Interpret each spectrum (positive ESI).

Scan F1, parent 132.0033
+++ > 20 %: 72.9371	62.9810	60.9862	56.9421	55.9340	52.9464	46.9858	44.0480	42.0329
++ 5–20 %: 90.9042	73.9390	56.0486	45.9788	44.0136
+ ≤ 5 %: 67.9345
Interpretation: Likely inorganic or metal-containing ion. This scan alone may not settle the call. RT = 18 s

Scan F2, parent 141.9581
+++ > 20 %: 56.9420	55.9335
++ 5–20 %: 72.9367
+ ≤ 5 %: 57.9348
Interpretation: Likely inorganic or metal-containing ion. RT = 18 s

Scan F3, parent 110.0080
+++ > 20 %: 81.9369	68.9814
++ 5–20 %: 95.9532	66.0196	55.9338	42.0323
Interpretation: Likely inorganic or metal-containing ion. RT = 19 s

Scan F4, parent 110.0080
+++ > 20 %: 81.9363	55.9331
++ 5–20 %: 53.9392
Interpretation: Likely inorganic or metal-containing ion. RT = 19 s

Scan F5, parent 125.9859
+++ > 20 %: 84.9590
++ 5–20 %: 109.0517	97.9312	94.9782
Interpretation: Likely inorganic or metal-containing ion. This scan alone may not settle the call. RT = 20 s

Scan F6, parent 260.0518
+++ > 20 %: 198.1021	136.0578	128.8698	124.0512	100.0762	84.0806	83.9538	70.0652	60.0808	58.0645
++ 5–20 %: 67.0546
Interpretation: Small ions: 70.0652 C4H8N+, 67.0546 C5H7+, 60.0808 C3H10N+, 58.0645 C3H8N+. No formula scored well. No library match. RT = 21 s

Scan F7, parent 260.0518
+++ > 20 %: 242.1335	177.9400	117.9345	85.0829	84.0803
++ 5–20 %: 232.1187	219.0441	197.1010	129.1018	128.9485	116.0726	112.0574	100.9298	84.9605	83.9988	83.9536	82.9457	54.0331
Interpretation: Small ions: 54.0331 C3H4N+. No formula scored well. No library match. RT = 23 s

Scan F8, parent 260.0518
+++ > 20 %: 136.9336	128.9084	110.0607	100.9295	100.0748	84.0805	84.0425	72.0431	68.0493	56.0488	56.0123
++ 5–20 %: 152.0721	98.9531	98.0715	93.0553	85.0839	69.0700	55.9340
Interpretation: Small ions: 72.0431 C3H6NO+, 69.0700 C5H9+, 56.0488 C3H6N+, 56.0123 C2H2NO+. Formula candidates: C13H10NO5+, score 0.15; C8H10N3O7+, score 0.12. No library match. RT = 23 s

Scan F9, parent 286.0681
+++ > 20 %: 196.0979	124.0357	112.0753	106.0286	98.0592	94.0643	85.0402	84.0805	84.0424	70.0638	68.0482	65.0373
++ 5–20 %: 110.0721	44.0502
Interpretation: Small ions: 85.0402 C3H5N2O+, 84.0805 C5H10N+, 70.0638 C4H8N+, 44.0502 C2H6N+. Formula candidates: C10H12N3O7+, score 0.25. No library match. RT = 23 s

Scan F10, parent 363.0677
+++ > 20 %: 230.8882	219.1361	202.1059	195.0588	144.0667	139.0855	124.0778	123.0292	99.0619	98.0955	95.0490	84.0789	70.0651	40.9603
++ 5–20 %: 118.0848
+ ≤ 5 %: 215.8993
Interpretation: Small ions: 118.0848 C5H12NO2+, 98.0955 C6H12N+, 84.0789 C5H10N+, 70.0651 C4H8N+. No formula scored well. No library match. RT = 24 s

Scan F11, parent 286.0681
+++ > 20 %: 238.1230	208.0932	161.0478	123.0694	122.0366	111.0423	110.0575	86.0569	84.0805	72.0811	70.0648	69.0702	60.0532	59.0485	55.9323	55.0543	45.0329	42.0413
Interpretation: Small ions: 84.0805 C5H10N+, 72.0811 C4H10N+, 70.0648 C4H8N+, 69.0702 C5H9+, 59.0485 C3H7O+, 55.0543 C4H7+, 45.0329 C2H5O+. No formula scored well. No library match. RT = 25 s

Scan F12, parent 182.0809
+++ > 20 %: 122.0580 [C7H8NO+ loss of C2H4O2]	96.0433 [C5H6NO+ loss of C4H6O2]	68.0489 [C4H6N+]	55.0546 [C4H7+]	53.0392 [C4H5+]	45.0329 [C2H5O+]	43.0173 [C2H3O+]	41.0381 [C3H5+]
++ 5–20 %: 123.0678	110.0576	91.0550 [C7H7+ loss of C2H5NO3]	81.0699 [C6H9+]	80.0485 [C5H6N+]	78.0325 [C5H4N+]	65.0378 [C5H5+]	55.9450	55.0178 [C3H3O+]	54.9463
Interpretation: Ion C9H12NO3+, likely [M+H]+ of C9H11NO3; structure open. RT = 26 s

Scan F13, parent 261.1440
+++ > 20 %: 131.0822 [C5H11N2O2+]	116.0696 [C5H10NO2+]	114.0549 [C5H8NO2+]	113.0587 [C6H9O2+]	95.0488 [C6H7O+]	86.0601 [C4H8NO+]	70.0648 [C4H8N+]
++ 5–20 %: 158.1185 [C8H16NO2+]	144.1025 [C7H14NO2+]	132.0639 [C5H10NO3+]	98.0958 [C6H12N+]	86.0964 [C5H12N+]	85.0637 [C5H9O+]	71.0492 [C4H7O+]	69.0331 [C4H5O+]	68.0490 [C4H6N+]	67.0538 [C5H7+]	43.0173 [C2H3O+]
Interpretation: Tentatively CC(=CC(=O)N(O)CCCC(N)C(=O)O)CCO (C11H20N2O5, [M+H]+). Class: Carboxylic acids and derivatives. This scan alone may not settle the call. RT = 26 s.
Structure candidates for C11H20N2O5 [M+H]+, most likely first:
  0.61 CC(=CC(=O)N(O)CCCC(N)C(=O)O)CCO
  0.39 not listed

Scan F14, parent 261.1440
+++ > 20 %: 86.0598 [C4H8NO+]	70.0648 [C4H8N+]	67.0538 [C5H7+]	43.0173 [C2H3O+]	41.0380 [C3H5+]
++ 5–20 %: 136.0616 [C4H10NO4+]	120.9492	95.0492 [C6H7O+]	84.0804 [C5H10N+]	71.0491 [C4H7O+]	67.0178 [C4H3O+]	57.0700 [C4H9+]	57.0337 [C3H5O+]	56.0486 [C3H6N+]	43.0536 [C3H7+]	42.0326 [C2H4N+]
+ ≤ 5 %: 120.0800 [C8H10N+]	65.0379 [C5H5+]
Interpretation: Tentative composition C11H21N2O5+. This ion alone may not settle the call. RT = 26 s

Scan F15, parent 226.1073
+++ > 20 %: 226.1067 [C11H16NO4+ (precursor)]	108.0440 [C6H6NO+]	101.0584 [C5H9O2+]
++ 5–20 %: 126.0541 [C6H8NO2+]	111.0437 [C6H7O2+]	83.0487 [C5H7O+]
+ ≤ 5 %: 209.1296	208.0957 [C11H14NO3+ loss of H2O]	194.0368	178.0596	175.1200	155.0350 [C7H7O4+ loss of C4H9N]	142.0523	140.9926	140.0331 [C6H6NO3+ loss of C5H10O]	130.0499 [C5H8NO3+ loss of C6H8O]	98.9610	55.0543 [C4H7+]
Interpretation: Ion C11H16NO4+, likely [M+H]+ of C11H15NO4; structure open. RT = 27 s

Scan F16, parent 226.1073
+++ > 20 %: 131.0689 [C6H11O3+ loss of C5H5NO]	108.0439 [C6H6NO+]	80.0483 [C5H6N+]	70.0649 [C4H8N+]	65.0379 [C5H5+]	55.0540 [C4H7+]	55.0170 [C3H3O+]	53.0371 [C4H5+]	41.0373 [C3H5+]
++ 5–20 %: 97.0645 [C6H9O+]	93.0518	83.0601	83.0479 [C5H7O+]	72.9368	59.0481 [C3H7O+]	57.0676	45.0328 [C2H5O+]	43.0173 [C2H3O+]
Interpretation: Ion C11H16NO4+, likely [M+H]+ of C11H15NO4; structure open. RT = 27 s

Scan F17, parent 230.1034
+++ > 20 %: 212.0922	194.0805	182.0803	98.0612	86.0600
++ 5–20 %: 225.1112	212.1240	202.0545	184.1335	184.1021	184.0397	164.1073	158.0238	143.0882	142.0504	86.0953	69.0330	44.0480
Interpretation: Mass differences fit H2O to 212.0922, 2 H2O to 194.0805, C5H8O4 to 98.0612. Formula candidates: C10H16NO5+, score 0.83. The first would be C10H15NO5 as [M+H]+. Assuming C10H16NO5+: peaks explained: 212.0922 C10H14NO4+, 194.0805 C10H12NO3+, 182.0803 C9H12NO3+, 142.0504 C6H8NO3+, 98.0612 C5H8NO+, 86.0953 C5H12N+, 86.0600 C4H8NO+, 69.0330 C4H5O+, 44.0480 C2H6N+. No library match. RT = 27 s

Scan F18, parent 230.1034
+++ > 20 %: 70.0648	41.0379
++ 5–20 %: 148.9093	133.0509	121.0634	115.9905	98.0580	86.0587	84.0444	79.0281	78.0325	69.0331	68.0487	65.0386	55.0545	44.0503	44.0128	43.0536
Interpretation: Small ions: 86.0587 C4H8NO+, 70.0648 C4H8N+, 55.0545 C4H7+, 44.0503 C2H6N+, 43.0536 C3H7+, 41.0379 C3H5+. No formula scored well. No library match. RT = 27 s

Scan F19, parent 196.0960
+++ > 20 %: 96.0438 [C5H6NO+]	59.0485 [C3H7O+]	55.0539 [C4H7+]	41.0375 [C3H5+]
++ 5–20 %: 97.0286 [C5H5O2+ loss of C5H9NO]	83.0477 [C5H7O+]	79.0169 [C5H3O+]	69.0325 [C4H5O+]	68.0488 [C4H6N+]	53.0373 [C4H5+]	51.0216 [C4H3+]	45.0331 [C2H5O+]	43.0174 [C2H3O+]
+ ≤ 5 %: 94.0273 [C5H4NO+]	81.0343 [C5H5O+]
Interpretation: Ion C10H14NO3+, likely [M+H]+ of C10H13NO3; structure open. RT = 28 s

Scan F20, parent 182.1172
+++ > 20 %: 111.0433 [C6H7O2+ loss of C4H9N]	72.0805 [C4H10N+]
++ 5–20 %: 182.1168 [C10H16NO2+ (precursor)]	164.0690	96.0435 [C5H6NO+ loss of C5H10O]	87.0440 [C4H7O2+ loss of C6H9N]	83.0480 [C5H7O+ loss of C5H9NO]
Interpretation: Ion C10H16NO2+, likely [M+H]+ of C10H15NO2; structure open. RT = 28 s.
Structure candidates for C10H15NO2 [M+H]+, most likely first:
  0.18 5-(1-Pyrrolidinylmethyl)-2-furanmethanol, OCc1ccc(CN2CCCC2)o1
  0.14 [5-[(but-3-enylamino)methyl]furan-2-yl]methanol, C=CCCNCc1ccc(CO)o1
  0.68 not listed

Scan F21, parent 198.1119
+++ > 20 %: 136.0740 [C8H10NO+ loss of C2H6O2]	121.0292 [C7H5O2+ loss of C3H11NO]	110.0576	108.0797 [C7H10N+ loss of C3H6O3]	108.0440 [C6H6NO+ loss of C4H10O2]	106.0635 [C7H8N+ loss of C3H8O3]	94.0641 [C6H8N+]	82.0645 [C5H8N+]	81.0324 [C5H5O+]	80.0484 [C5H6N+]	77.0375 [C6H5+]	70.0637 [C4H8N+]	68.0487 [C4H6N+]	65.0379 [C5H5+]	55.0540 [C4H7+]	53.0378 [C4H5+]	43.0173 [C2H3O+]	41.0384 [C3H5+]
Interpretation: Ion C10H16NO3+, likely [M+H]+ of C10H15NO3; structure open. RT = 28 s

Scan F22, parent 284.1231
+++ > 20 %: 95.0592 [C5H7N2+]	84.0437 [C4H6NO+]	70.0649 [C4H8N+]	68.0488 [C4H6N+]
++ 5–20 %: 202.0951 [C11H12N3O+ loss of CH6O4]	192.1030 [C11H14NO2+ loss of CH4N2O3]	178.0963 [C9H12N3O+]	164.0806 [C8H10N3O+]	152.0809 [C7H10N3O+]	152.0549 [C4H10NO5+]	135.0308	110.0685	99.0424	96.0796 [C6H10N+]	71.0480 [C4H7O+]	69.0342 [C4H5O+]	43.0172 [C2H3O+]	41.0379 [C3H5+]
Interpretation: Tentative composition C12H18N3O5+. This scan alone may not settle the call. RT = 29 s.
Structure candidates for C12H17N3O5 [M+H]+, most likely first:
  0.14 Cyclopetide 2, O=C(O)CCC1N=C(O)C2CCCN2C(=O)CN=C1O
  0.86 not listed

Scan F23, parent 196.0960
+++ > 20 %: 96.0432 [C5H6NO+]	55.0537 [C4H7+]
++ 5–20 %: 78.0324 [C5H4N+]	68.0484 [C4H6N+]	59.0479 [C3H7O+]	53.0377 [C4H5+]	45.0326 [C2H5O+]	43.0172 [C2H3O+]	41.0379 [C3H5+]
+ ≤ 5 %: 108.0435 [C6H6NO+ loss of C4H8O2]	94.0644 [C6H8N+]	94.0277 [C5H4NO+]	93.0578	80.0482 [C5H6N+]	79.0185 [C5H3O+]	51.0204
Interpretation: Ion C10H14NO3+, likely [M+H]+ of C10H13NO3; structure open. RT = 30 s

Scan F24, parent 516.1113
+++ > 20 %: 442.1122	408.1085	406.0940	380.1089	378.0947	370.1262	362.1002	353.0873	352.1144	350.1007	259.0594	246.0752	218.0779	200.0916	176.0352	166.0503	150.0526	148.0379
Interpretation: Mass differences fit C2H2O3 to 442.1122. Formula candidates: C24H22NO12+, score 0.22. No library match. RT = 30 s

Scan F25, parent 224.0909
+++ > 20 %: 224.0911 [C11H14NO4+ (precursor)]	178.0856 [C10H12NO2+ loss of CH2O2]	132.0800 [C9H10N+ loss of C2H4O4]
+ ≤ 5 %: 91.0551 [C7H7+]
Interpretation: Tentatively 2-(carboxymethylamino)-3-phenylpropanoic acid, O=C(O)CNC(Cc1ccccc1)C(=O)O (C11H13NO4, [M+H]+). Class: Carboxylic acids and derivatives. RT = 30 s.
Structure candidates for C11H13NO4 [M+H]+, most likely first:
  0.50 2-(carboxymethylamino)-3-phenylpropanoic acid, O=C(O)CNC(Cc1ccccc1)C(=O)O
  0.50 not listed

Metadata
Sample origin: Penicillium atrosanguineum
Acquired on: 6545 Q-TOF LC/MS
Study design: Wild type Penicillium species were grown on different media to find what triggers production of the pigment phoenicin. Runs cover several media for P. atrosanguineum, and CY30 versus CY90 media for four species.
Sample metadata: strain: 34669; medium: MEA-OX; extract: methanol 1:1; genotype: wild type; time: 11 days
Data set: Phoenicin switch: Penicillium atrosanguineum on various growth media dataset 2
Tags: Penicillium, phoenicin
